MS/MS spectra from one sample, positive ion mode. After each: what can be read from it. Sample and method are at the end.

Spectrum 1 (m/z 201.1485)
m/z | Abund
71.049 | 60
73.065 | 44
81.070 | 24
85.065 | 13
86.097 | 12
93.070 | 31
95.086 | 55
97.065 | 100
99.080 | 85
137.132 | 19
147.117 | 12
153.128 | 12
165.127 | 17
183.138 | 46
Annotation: Mass differences fit H2O to 183.138, 2 H2O to 165.127, 3 H2O to 147.117, CH2O2 + H2O to 137.132. By mass alone: 137.132 C10H17+, 95.086 C7H11+, 81.070 C6H9+. Formula: undetermined. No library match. Retention time: 1.9 min.

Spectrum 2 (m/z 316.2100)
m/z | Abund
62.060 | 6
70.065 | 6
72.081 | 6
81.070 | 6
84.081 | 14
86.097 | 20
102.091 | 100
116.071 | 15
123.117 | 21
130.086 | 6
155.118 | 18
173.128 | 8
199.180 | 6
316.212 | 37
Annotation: Likely formula C16H29NO5 ([M+H]+, ion C16H30NO5+). A better scan would help confirm this. Retention time: 1.7 min.
Structure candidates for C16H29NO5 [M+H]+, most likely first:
- COC(=O)CCC(=O)OCCN1C(C)(C)CC(O)CC1(C)C (0.32)
- C=C(CC(=O)OC)OOCCN1C(C)(C)CC(O)CC1(C)C (0.04)
- something else (0.64)
Peaks:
- m/z 62.060 C2H8NO+
- m/z 70.065 C4H8N+
- m/z 72.081 C4H10N+
- m/z 81.070 C6H9+
- m/z 84.081 C5H10N+
- m/z 86.097 C5H12N+
- m/z 102.091 C5H12NO+
- m/z 116.071 C5H10NO2+
- m/z 123.117 C9H15+
- m/z 130.086 C6H12NO2+
- m/z 316.212 precursor

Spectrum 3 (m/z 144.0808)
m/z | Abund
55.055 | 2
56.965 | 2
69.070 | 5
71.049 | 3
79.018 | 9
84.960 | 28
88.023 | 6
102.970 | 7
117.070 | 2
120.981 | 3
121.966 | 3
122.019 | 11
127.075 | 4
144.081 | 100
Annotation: Best ion formula, uncertain: C10H10N+. A better scan would help confirm this. Retention time: 1.7 min.

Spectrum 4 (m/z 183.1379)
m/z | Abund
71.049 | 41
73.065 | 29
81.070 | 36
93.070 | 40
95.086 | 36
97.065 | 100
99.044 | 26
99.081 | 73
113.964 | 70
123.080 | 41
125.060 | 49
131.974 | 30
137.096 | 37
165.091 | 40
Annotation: Likely formula C11H18O2 ([M+H]+, ion C11H19O2+). Retention time: 1.9 min.
Peaks:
- m/z 71.049 C4H7O+
- m/z 73.065 C4H9O+
- m/z 81.070 C6H9+
- m/z 93.070 C7H9+ loss of C4H10O2
- m/z 95.086 C7H11+ loss of C4H8O2
- m/z 97.065 C6H9O+ loss of C5H10O
- m/z 99.044 C5H7O2+ loss of C6H12
- m/z 99.081 C6H11O+ loss of C5H8O
- m/z 123.080 C8H11O+ loss of C3H8O
- m/z 125.060 C7H9O2+ loss of C4H10
- m/z 137.096 C9H13O+ loss of C2H6O

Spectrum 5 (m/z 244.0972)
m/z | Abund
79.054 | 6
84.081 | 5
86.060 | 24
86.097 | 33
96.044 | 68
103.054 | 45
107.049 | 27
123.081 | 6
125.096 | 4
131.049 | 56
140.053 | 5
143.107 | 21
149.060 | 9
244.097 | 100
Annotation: Best ion formula, uncertain: C14H14NO3+. Retention time: 1.9 min.
Structure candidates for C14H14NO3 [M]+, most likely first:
- 2-(3-hydroxypyridin-1-ium-1-yl)-3-phenylpropanoate, O=C(O)C(Cc1ccccc1)[n+]1cccc(O)c1 (0.38)
- something else (0.62)
Peaks:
- m/z 79.054 C6H7+
- m/z 86.060 C4H8NO+
- m/z 96.044 C5H6NO+
- m/z 103.054 C8H7+
- m/z 107.049 C7H7O+
- m/z 123.081 C8H11O+
- m/z 131.049 C9H7O+
- m/z 149.060 C9H9O2+ loss of C5H5NO
- m/z 244.097 precursor

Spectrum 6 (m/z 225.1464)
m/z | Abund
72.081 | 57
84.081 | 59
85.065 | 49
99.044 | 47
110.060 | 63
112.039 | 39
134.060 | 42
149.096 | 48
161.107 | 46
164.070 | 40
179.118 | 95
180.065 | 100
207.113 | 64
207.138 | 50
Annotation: By mass alone: 72.081 C4H10N+. Formula: undetermined. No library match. Retention time: 1.7 min.

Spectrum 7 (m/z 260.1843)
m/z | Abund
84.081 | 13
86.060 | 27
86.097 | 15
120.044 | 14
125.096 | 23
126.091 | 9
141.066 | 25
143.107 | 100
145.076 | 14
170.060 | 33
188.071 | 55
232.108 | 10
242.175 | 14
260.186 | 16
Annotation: Composition C13H26NO4+; not identified further. A better scan would help confirm this. Retention time: 1.6 min.
Peaks:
- m/z 84.081 C5H10N+
- m/z 86.060 C4H8NO+
- m/z 86.097 C5H12N+
- m/z 120.044 C7H6NO+
- m/z 125.096 C8H13O+
- m/z 126.091 C7H12NO+
- m/z 143.107 C8H15O2+
- m/z 242.175 C13H24NO3+ loss of H2O
- m/z 260.186 precursor

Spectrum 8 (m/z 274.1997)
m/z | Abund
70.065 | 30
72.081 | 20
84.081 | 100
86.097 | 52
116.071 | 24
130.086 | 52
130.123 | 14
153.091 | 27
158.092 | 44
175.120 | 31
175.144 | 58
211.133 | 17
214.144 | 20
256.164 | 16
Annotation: Best ion formula, uncertain: C14H28NO4+. A better scan would help confirm this. Retention time: 1.8 min.
Peaks:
- m/z 70.065 C4H8N+
- m/z 72.081 C4H10N+
- m/z 84.081 C5H10N+
- m/z 86.097 C5H12N+
- m/z 116.071 C5H10NO2+
- m/z 130.086 C6H12NO2+
- m/z 130.123 C7H16NO+
- m/z 211.133 C12H19O3+ loss of C2H9NO
- m/z 214.144 C11H20NO3+ loss of C3H8O

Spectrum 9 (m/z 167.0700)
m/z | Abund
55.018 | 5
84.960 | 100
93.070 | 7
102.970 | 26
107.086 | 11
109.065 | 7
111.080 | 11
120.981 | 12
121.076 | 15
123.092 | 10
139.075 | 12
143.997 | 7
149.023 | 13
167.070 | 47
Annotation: Likely formula C9H10O3 ([M+H]+, ion C9H11O3+). Much of the strong signal is not assigned to this ion. Retention time: 1.7 min.

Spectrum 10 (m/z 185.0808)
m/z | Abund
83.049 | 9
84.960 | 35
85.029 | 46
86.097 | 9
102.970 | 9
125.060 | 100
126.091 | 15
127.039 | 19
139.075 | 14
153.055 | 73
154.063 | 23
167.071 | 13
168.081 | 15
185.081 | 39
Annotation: Likely formula C9H12O4 ([M+H]+, ion C9H13O4+). Retention time: 1.9 min.
Peaks:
- m/z 83.049 C5H7O+
- m/z 85.029 C4H5O2+
- m/z 125.060 C7H9O2+ loss of C2H4O2
- m/z 127.039 C6H7O3+ loss of C3H6O
- m/z 139.075 C8H11O2+ loss of CH2O2
- m/z 153.055 C8H9O3+ loss of CH4O
- m/z 154.063 C8H10O3+•
- m/z 167.071 C9H11O3+ loss of H2O
- m/z 185.081 precursor

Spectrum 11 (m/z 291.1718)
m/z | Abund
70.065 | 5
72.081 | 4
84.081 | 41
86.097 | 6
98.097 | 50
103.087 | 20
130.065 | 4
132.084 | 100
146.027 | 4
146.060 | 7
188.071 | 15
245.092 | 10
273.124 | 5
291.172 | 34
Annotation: Best ion formula, uncertain: C13H27N2O3S+. Retention time: 1.9 min.
Peaks:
- m/z 70.065 C4H8N+
- m/z 72.081 C4H10N+
- m/z 84.081 C5H10N+
- m/z 86.097 C5H12N+
- m/z 98.097 C6H12N+
- m/z 103.087 C4H11N2O+
- m/z 130.065 C9H8N+
- m/z 132.084 C6H14NS+
- m/z 146.027 C5H8NO2S+
- m/z 146.060 C9H8NO+
- m/z 291.172 precursor

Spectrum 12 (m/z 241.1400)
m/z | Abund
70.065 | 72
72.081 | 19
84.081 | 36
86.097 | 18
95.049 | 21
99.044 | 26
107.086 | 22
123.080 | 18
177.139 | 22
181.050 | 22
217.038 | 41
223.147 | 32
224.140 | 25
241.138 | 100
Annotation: By mass alone: 72.081 C4H10N+. Formula: undetermined. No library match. Retention time: 1.7 min.

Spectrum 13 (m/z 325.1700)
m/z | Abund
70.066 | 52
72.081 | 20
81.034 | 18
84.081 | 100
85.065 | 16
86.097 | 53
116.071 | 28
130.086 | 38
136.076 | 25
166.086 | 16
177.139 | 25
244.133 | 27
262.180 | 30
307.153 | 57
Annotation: By mass alone: 116.071 C5H10NO2+, 86.097 C5H12N+, 84.081 C5H10N+, 72.081 C4H10N+, 70.066 C4H8N+. Commonly read as 86.097 (leucine or isoleucine immonium), 84.081 (lysine or pipecolate immonium), 70.066 (proline immonium), though other structures fit. Formula: undetermined. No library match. Retention time: 1.9 min.

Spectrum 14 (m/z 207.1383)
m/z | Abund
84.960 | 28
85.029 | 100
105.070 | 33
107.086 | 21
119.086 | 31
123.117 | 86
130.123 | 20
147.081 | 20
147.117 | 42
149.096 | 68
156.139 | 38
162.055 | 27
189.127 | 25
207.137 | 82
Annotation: Mass differences fit H2O to 189.127, C2H4O2 to 147.117. By mass alone: 147.117 C11H15+, 123.117 C9H15+, 119.086 C9H11+, 107.086 C8H11+, 105.070 C8H9+, 85.029 C4H5O2+. Formula: undetermined. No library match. Retention time: 1.9 min.

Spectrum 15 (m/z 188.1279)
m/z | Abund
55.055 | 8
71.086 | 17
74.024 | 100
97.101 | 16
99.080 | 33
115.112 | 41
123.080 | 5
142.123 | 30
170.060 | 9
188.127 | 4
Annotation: Likely 2-amino-4-oxononanoic acid, CCCCCC(=O)CC(N)C(=O)O (C9H17NO3, [M+H]+). Retention time: 1.6 min.
Structure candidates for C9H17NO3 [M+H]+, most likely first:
- 2-amino-4-oxononanoic acid, CCCCCC(=O)CC(N)C(=O)O (0.70)
- something else (0.30)
Peaks:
- m/z 55.055 C4H7+
- m/z 71.086 C5H11+ (piece *CCCCC)
- m/z 74.024 C2H4NO2+
- m/z 97.101 C7H13+ loss of C2H5NO3
- m/z 99.080 C6H11O+ (piece *C(=O)CCCCC)
- m/z 115.112 C7H15O+ (piece *CC(=O)CCCCC)
- m/z 123.080 C8H11O+ loss of CH7NO2
- m/z 142.123 C8H16NO+ loss of CH2O2
- m/z 188.127 precursor

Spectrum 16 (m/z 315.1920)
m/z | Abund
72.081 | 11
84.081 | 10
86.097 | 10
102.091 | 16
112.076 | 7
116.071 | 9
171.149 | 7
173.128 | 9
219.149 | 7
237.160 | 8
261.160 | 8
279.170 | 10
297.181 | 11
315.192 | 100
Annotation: Best ion formula, uncertain: C15H27N2O5+. Retention time: 1.7 min.
Peaks:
- m/z 72.081 C4H10N+
- m/z 84.081 C5H10N+
- m/z 86.097 C5H12N+
- m/z 102.091 C5H12NO+
- m/z 112.076 C6H10NO+
- m/z 116.071 C5H10NO2+
- m/z 171.149 C9H19N2O+
- m/z 173.128 C8H17N2O2+
- m/z 219.149 C13H19N2O+ loss of C2H8O4
- m/z 237.160 C13H21N2O2+ loss of C2H6O3
- m/z 261.160 C15H21N2O2+ loss of 3 H2O
- m/z 279.170 C15H23N2O3+ loss of 2 H2O
- m/z 297.181 C15H25N2O4+ loss of H2O
- m/z 315.192 precursor

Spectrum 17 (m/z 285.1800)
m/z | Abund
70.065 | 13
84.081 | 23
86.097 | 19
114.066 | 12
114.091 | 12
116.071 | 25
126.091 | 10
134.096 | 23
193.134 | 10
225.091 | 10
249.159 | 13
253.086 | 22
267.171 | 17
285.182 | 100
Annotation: Best ion formula, uncertain: C14H25N2O4+. A better scan would help confirm this. Retention time: 1.8 min.
Peaks:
- m/z 70.065 C4H8N+
- m/z 84.081 C5H10N+
- m/z 86.097 C5H12N+
- m/z 114.091 C6H12NO+
- m/z 116.071 C5H10NO2+
- m/z 126.091 C7H12NO+
- m/z 134.096 C9H12N+
- m/z 193.134 C11H17N2O+ loss of C3H8O3
- m/z 249.159 C14H21N2O2+ loss of 2 H2O
- m/z 267.171 C14H23N2O3+ loss of H2O
- m/z 285.182 precursor

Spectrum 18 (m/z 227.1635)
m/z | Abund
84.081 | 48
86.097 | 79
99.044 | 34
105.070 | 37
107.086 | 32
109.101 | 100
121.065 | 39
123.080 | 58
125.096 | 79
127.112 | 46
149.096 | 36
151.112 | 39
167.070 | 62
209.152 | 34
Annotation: Mass differences fit H2O to 209.152. By mass alone: 109.101 C8H13+, 107.086 C8H11+. Formula: undetermined. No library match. Retention time: 1.6 min.

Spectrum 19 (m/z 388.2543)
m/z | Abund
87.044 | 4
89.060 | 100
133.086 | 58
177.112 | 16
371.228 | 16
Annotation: Likely Octaethylene glycol, OCCOCCOCCOCCOCCOCCOCCOCCO (C16H34O9, [M+NH4]+). Likely class: Organooxygen compounds. Retention time: 1.9 min.
Structure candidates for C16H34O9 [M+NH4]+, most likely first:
- Octaethylene glycol, OCCOCCOCCOCCOCCOCCOCCOCCO (0.75)
- something else (0.25)
Peaks:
- m/z 89.060 C4H9O2+ (piece *CCOCCO)
- m/z 177.112 C8H17O4+ (piece *CCOCCOCCOCCO)
- m/z 371.228 C16H35O9+ loss of NH3

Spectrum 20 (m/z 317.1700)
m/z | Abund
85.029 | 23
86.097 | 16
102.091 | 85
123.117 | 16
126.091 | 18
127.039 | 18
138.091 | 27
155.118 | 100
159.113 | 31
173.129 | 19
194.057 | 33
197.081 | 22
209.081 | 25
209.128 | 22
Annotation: Best ion formula, uncertain: C14H25N2O6+. Retention time: 1.8 min.
Peaks:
- m/z 85.029 C4H5O2+
- m/z 86.097 C5H12N+
- m/z 102.091 C5H12NO+
- m/z 123.117 C9H15+
- m/z 126.091 C7H12NO+
- m/z 127.039 C6H7O3+
- m/z 138.091 C8H12NO+
- m/z 155.118 C8H15N2O+
- m/z 159.113 C7H15N2O2+
- m/z 173.129 C8H17N2O2+
- m/z 197.081 C10H13O4+
- m/z 209.081 C11H13O4+
- m/z 209.128 C11H17N2O2+

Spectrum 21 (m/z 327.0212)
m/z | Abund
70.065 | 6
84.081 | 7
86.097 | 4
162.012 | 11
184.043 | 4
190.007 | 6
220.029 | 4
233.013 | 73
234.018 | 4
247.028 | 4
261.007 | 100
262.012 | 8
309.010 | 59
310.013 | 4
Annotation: Tentatively Hirudonucleodisulfide b, CSc1c(C(O)CO)sc2nc3[nH]c(=O)[nH]c(=O)c3nc12 (C11H10N4O4S2, [M+H]+). Likely class: Pteridines and derivatives. Retention time: 1.6 min.
Structure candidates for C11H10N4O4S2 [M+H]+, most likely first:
- Hirudonucleodisulfide b, CSc1c(C(O)CO)sc2nc3[nH]c(=O)[nH]c(=O)c3nc12 (0.67)
- something else (0.33)
Peaks:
- m/z 162.012 C7H4N3S+
- m/z 184.043 C8H10NO2S+
- m/z 233.013 C9H5N4O2S+ loss of C2H6O2S
- m/z 247.028 C10H7N4O2S+ loss of CH4O2S
- m/z 309.010 C11H9N4O3S2+ loss of H2O

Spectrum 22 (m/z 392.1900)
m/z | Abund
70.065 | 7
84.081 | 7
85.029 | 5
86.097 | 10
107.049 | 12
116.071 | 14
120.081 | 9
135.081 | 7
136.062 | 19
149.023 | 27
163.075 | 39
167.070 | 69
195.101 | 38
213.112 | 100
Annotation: Tentatively Dihydrosyringin, COc1cc(CCCO)cc(OC)c1OC1OC(CO)C(O)C(O)C1O or a related isomer (C17H26O9, [M+NH4]+). Retention time: 1.8 min.
Structure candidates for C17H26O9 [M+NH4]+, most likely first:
- Dihydrosyringin, COc1cc(CCCO)cc(OC)c1OC1OC(CO)C(O)C(O)C1O (0.60)
- something else (0.40)
Peaks:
- m/z 85.029 C4H5O2+
- m/z 107.049 C7H7O+
- m/z 135.081 C9H11O+
- m/z 149.023 C8H5O3+
- m/z 163.075 C10H11O2+
- m/z 167.070 C9H11O3+
- m/z 195.101 C11H15O3+
- m/z 213.112 C11H17O4+

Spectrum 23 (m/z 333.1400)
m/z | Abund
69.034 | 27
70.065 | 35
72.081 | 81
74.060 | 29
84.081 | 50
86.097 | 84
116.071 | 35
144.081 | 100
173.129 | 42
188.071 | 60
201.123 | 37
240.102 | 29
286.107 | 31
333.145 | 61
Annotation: By mass alone: 144.081 C10H10N+, 116.071 C5H10NO2+, 86.097 C5H12N+, 84.081 C5H10N+, 74.060 C3H8NO+, 72.081 C4H10N+, 70.065 C4H8N+. Commonly read as 86.097 (leucine or isoleucine immonium), 84.081 (lysine or pipecolate immonium), 70.065 (proline immonium), though other structures fit. Ranked ion formulas (unconfirmed): C12H21N4O7+, score 0.13. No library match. Retention time: 1.9 min.

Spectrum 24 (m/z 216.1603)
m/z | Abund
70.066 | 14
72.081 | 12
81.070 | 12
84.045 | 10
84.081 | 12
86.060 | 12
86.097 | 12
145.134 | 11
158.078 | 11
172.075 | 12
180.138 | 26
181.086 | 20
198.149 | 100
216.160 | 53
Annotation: Likely formula C11H21NO3 ([M+H]+, ion C11H22NO3+). Retention time: 1.9 min.
Peaks:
- m/z 70.066 C4H8N+
- m/z 72.081 C4H10N+
- m/z 81.070 C6H9+
- m/z 84.045 C4H6NO+
- m/z 84.081 C5H10N+
- m/z 86.060 C4H8NO+
- m/z 86.097 C5H12N+
- m/z 180.138 C11H18NO+ loss of 2 H2O
- m/z 198.149 C11H20NO2+ loss of H2O
- m/z 216.160 precursor

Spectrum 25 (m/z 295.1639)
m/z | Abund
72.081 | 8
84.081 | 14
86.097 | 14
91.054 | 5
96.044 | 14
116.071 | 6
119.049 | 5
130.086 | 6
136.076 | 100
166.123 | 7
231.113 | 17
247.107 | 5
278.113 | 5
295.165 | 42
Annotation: Likely formula C15H22N2O4 ([M+H]+, ion C15H23N2O4+). Retention time: 1.7 min.
Structure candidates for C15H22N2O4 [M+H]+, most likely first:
- H-Tyr-Ile-OH, CCC(C)C(NC(=O)C(N)Cc1ccc(O)cc1)C(=O)O (0.23)
- H-Tyr-Leu-OH, CC(C)CC(NC(=O)C(N)Cc1ccc(O)cc1)C(=O)O (0.12)
- something else (0.65)
Peaks:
- m/z 72.081 C4H10N+
- m/z 84.081 C5H10N+
- m/z 86.097 C5H12N+
- m/z 91.054 C7H7+
- m/z 96.044 C5H6NO+
- m/z 116.071 C5H10NO2+
- m/z 119.049 C8H7O+
- m/z 130.086 C6H12NO2+
- m/z 136.076 C8H10NO+
- m/z 166.123 C10H16NO+
- m/z 231.113 C13H15N2O2+ loss of C2H8O2
- m/z 247.107 C13H15N2O3+ loss of C2H8O
- m/z 295.165 precursor

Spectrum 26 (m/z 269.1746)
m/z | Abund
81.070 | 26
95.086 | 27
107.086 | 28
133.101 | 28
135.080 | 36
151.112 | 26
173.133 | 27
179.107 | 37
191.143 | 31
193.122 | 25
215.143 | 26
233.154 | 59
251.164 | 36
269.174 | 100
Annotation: Mass differences fit H2O to 251.164, 2 H2O to 233.154, 3 H2O to 215.143. By mass alone: 107.086 C8H11+, 95.086 C7H11+, 81.070 C6H9+. Formula: undetermined. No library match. Retention time: 1.9 min.

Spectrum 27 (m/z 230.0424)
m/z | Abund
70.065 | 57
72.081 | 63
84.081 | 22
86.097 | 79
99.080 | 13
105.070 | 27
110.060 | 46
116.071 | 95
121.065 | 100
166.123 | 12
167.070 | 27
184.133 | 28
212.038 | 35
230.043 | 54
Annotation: Best ion formula, uncertain: C10H9NNaO4+. Another ion of the same compound would help confirm this. Retention time: 1.6 min.

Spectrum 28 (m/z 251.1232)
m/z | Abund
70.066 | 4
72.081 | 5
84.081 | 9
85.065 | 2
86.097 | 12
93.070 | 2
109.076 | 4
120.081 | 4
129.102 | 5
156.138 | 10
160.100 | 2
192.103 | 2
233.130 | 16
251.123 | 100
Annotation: By mass alone: 120.081 C8H10N+, 109.076 C6H9N2+, 93.070 C7H9+, 86.097 C5H12N+, 84.081 C5H10N+, 72.081 C4H10N+, 70.066 C4H8N+. Commonly read as 120.081 (phenylalanine immonium), 86.097 (leucine or isoleucine immonium), 84.081 (lysine or pipecolate immonium), though other structures fit. Formula: undetermined. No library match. Retention time: 1.7 min.

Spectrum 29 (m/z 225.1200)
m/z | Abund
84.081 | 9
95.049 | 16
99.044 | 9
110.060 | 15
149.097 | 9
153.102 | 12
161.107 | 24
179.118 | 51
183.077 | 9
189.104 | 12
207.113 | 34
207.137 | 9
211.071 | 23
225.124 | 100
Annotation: By mass alone: 84.081 C5H10N+. Commonly read as 84.081 (lysine or pipecolate immonium), though other structures fit. Formula: undetermined. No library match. Retention time: 1.8 min.

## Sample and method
Species: Homo sapiens
MS platform: Q Exactive
Study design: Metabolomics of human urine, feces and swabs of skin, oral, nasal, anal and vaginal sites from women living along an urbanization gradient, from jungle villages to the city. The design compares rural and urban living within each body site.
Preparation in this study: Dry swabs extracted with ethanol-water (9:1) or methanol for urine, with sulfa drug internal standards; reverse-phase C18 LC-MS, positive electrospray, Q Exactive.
Material: feces
Extract: ethanol-water (9:1)
Method: C18 positive ESI, Q Exactive
Clinical group: healthy
Title: Amerindians UrbanizationGradient
Tags: feces, urine, skin, urban
Accession: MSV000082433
